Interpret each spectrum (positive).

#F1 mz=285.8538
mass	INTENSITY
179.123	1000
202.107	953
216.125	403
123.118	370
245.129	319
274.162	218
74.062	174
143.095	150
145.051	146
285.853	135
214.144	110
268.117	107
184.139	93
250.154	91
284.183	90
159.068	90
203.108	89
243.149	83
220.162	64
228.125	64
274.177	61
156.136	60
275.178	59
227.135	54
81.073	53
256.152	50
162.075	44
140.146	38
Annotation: Low-mass fragments fit 74.062 C3H8NO+. Elutes at 12.9 min.

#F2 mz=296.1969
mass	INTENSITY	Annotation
296.196	1000	C15H26N3O3+ (precursor)
202.108	327
165.103	288	C9H13N2O+
123.118	276	C9H15+
284.186	199
250.188	125
143.095	117
250.203	102
227.138	100	C11H19N2O3+
145.051	100
243.154	87
246.156	75
202.121	74
184.132	70	C10H18NO2+
81.072	64	C6H9+
183.117	53	C14H15+
203.111	53
251.181	53
245.143	52
284.685	49
265.160	47
159.063	47
190.128	43
250.142	43	C14H20NO3+
193.139	40
165.071	37
126.053	35	C6H8NO2+
246.125	33
Annotation: The ion is C15H26N3O3+. This ion alone may not settle the call. Confidence 0.95. Elutes at 12.9 min.

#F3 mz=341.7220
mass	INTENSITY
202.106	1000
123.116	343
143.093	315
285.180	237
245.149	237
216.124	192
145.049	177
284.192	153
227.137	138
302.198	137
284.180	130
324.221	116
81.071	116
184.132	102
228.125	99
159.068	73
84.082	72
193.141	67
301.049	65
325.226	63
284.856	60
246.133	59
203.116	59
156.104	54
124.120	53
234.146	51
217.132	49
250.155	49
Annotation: Low-mass fragments fit 84.082 C5H10N+, 81.071 C6H9+. Elutes at 12.9 min.

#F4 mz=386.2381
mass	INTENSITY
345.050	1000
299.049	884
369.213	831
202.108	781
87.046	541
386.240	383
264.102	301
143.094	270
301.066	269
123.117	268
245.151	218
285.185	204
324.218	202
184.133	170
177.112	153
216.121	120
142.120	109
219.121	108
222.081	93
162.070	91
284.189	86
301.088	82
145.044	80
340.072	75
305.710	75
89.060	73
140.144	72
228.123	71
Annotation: Mass differences fit NH3 to 369.213. Low-mass fragments fit 140.144 C9H18N+, 123.117 C9H15+, 89.060 C4H9O2+. Elutes at 12.9 min.

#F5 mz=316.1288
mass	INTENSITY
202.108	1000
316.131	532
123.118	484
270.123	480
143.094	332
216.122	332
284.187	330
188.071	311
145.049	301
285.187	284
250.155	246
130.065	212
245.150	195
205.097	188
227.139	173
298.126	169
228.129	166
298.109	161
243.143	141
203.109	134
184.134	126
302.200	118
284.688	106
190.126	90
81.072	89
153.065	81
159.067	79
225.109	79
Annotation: Ion formula probably C16H18N3O4+. Elutes at 13.0 min.

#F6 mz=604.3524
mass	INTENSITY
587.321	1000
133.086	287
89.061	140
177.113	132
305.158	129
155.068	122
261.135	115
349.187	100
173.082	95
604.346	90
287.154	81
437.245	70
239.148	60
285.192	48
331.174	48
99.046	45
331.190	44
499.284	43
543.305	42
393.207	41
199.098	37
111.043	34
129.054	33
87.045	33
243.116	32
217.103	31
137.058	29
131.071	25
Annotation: C26H54NO14+; most likely C26H50O14 as [M+NH4]+. No structure assigned. Elutes at 13.0 min.

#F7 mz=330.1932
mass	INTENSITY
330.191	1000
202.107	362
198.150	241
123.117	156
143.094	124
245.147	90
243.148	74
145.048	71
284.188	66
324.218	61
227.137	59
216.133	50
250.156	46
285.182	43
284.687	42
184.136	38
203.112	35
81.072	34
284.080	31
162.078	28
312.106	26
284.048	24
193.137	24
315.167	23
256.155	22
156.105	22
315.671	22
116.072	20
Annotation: Mass differences fit CH2O2 to 284.188, C5H8O4 to 198.150, C6H10O4 to 184.136. Low-mass fragments fit 116.072 C5H10NO2+. Elutes at 13.0 min.

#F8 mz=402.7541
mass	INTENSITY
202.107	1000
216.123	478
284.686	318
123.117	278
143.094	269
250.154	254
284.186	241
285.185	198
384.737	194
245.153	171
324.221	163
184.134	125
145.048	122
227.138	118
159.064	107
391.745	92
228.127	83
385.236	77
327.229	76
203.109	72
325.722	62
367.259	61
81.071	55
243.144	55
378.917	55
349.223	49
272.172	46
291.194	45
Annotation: Low-mass fragments fit 123.117 C9H15+, 81.071 C6H9+. Elutes at 13.0 min.

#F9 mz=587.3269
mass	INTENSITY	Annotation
133.087	1000	C6H13O3+
89.060	472	C4H9O2+
177.113	408	C8H17O4+
155.072	333	C8H11O3+
287.155	248
243.116	212	C19H15+
99.045	203	C5H7O2+
305.167	201
261.129	194	C19H17O+
239.152	187
375.202	169
199.104	162
111.043	153	C6H7O2+
131.074	141
173.079	139
331.176	134
87.046	133
393.212	119	C18H33O9+
195.117	109	C15H15+
175.091	91
525.284	87
499.302	85
305.142	83
349.192	83
221.144	66
283.173	66	C12H27O7+
499.269	64
125.058	60	C7H9O2+
Annotation: Ion formula probably C26H51O14+. Confidence 0.73. Elutes at 13.0 min.

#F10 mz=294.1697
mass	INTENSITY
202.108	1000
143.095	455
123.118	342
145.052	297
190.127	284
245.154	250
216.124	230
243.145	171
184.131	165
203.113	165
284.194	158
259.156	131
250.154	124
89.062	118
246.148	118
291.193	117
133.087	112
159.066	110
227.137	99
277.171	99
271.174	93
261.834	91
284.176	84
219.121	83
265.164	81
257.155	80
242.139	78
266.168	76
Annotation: Mass differences fit C6H6 to 216.124. Ranked ion formulas (unconfirmed): C16H24NO4+ (66% of fragment height). If C16H24NO4+: fragment formulas: 246.148 C15H20NO2+, 242.139 C12H20NO4+, 216.124 C10H18NO4+, 202.108 C9H16NO4+, 159.066 C7H11O4+, 123.118 C9H15+. Elutes at 13.0 min.

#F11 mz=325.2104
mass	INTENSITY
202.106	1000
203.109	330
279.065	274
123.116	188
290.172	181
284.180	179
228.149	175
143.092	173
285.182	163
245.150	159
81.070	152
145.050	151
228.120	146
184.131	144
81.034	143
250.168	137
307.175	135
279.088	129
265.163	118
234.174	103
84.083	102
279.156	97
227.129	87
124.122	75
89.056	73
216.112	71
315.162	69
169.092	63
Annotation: Mass differences fit H2O + NH3 to 290.172. Low-mass fragments fit 81.070 C6H9+. Elutes at 13.1 min.

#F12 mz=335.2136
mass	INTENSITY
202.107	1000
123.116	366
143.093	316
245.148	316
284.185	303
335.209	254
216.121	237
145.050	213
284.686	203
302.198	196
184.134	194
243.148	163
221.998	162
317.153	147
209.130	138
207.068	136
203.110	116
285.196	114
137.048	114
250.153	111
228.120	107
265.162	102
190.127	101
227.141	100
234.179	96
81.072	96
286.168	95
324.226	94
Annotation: Unknown. Elutes at 13.1 min.

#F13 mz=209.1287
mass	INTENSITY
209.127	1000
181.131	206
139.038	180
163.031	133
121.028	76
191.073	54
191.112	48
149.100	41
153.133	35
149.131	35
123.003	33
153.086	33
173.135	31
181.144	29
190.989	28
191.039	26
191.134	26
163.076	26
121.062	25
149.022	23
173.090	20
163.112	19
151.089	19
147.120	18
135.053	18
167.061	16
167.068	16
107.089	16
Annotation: Ion formula probably C11H17N2O2+. The call may need more than this one scan. Elutes at 13.1 min.

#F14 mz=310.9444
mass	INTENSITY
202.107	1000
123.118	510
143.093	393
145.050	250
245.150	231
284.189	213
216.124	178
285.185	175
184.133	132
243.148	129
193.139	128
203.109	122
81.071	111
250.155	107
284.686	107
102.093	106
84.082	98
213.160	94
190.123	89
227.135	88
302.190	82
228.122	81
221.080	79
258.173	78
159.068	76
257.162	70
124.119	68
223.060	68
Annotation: Low-mass fragments fit 102.093 C5H12NO+, 84.082 C5H10N+, 81.071 C6H9+. Elutes at 13.1 min.

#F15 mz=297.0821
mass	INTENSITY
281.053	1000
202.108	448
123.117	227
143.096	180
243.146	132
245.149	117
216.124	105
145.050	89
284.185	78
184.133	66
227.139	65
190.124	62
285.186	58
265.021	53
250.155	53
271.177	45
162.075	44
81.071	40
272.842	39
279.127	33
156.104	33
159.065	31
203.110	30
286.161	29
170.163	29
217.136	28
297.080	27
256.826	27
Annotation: Reads as magnesium adduct ion (MgC12H17O7+). Confidence 0.52. Elutes at 13.1 min.

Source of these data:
Organism: Aspergillus sydowii
MS platform: TripleTOF 5600
Study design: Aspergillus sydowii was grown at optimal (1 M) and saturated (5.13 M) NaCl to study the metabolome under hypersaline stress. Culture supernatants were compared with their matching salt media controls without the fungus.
Treatment: 1 M NaCl (optimal)
Material: culture supernatant
Strain: EXF-12860
Method: TripleTOF 5600+ positive, Phenyl-Hexyl nanoLC
Time: 4 days
Data set: Untargeted Metabolomics of cell-free extracts from Aspergillus sydowii grown under low- and high-salt conditions
Keywords: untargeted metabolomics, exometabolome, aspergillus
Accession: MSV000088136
